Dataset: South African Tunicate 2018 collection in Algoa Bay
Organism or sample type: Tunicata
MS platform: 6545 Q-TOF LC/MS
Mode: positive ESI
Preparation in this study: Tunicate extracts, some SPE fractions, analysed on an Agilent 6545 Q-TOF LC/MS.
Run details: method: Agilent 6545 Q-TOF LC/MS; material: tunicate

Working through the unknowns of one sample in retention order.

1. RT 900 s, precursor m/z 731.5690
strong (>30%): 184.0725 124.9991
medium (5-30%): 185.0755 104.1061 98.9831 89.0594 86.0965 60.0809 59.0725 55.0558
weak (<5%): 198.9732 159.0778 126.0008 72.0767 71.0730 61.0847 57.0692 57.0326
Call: Best ion formula, uncertain: C40H80N2O7P+. A better scan would help confirm this. (p = 0.73).
Fragment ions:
- m/z 198.9732 C2H4N2O7P+
- m/z 124.9991 C2H6O4P+
- m/z 104.1061 C5H14NO+
- m/z 98.9831 H4O4P+
- m/z 86.0965 C5H12N+
- m/z 60.0809 C3H10N+
- m/z 57.0692 C4H9+
- m/z 57.0326 C3H5O+

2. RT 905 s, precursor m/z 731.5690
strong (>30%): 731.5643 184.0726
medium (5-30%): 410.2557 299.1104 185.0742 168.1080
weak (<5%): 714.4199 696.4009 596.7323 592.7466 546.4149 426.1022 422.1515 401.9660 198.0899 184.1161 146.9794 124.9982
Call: Likely formula C40H79N2O7P ([M+H]+, ion C40H80N2O7P+). (p = 0.75).
Fragment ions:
- m/z 731.5643 C40H80N2O7P+ precursor
- m/z 198.0899 C13H12NO+
- m/z 124.9982 C4HN2O3+

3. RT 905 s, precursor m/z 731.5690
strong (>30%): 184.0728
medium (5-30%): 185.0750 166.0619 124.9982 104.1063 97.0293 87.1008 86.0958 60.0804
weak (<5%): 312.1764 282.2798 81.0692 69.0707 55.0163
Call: A weak lead: SM 35:2;O3, C40H79N2O7P, [M+H]+. (p = 0.55).
Fragment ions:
- m/z 166.0619 C5H13NO3P+
- m/z 124.9982 C4HN2O3+
- m/z 104.1063 C5H14NO+
- m/z 86.0958 C5H12N+
- m/z 81.0692 C6H9+
- m/z 60.0804 C3H10N+
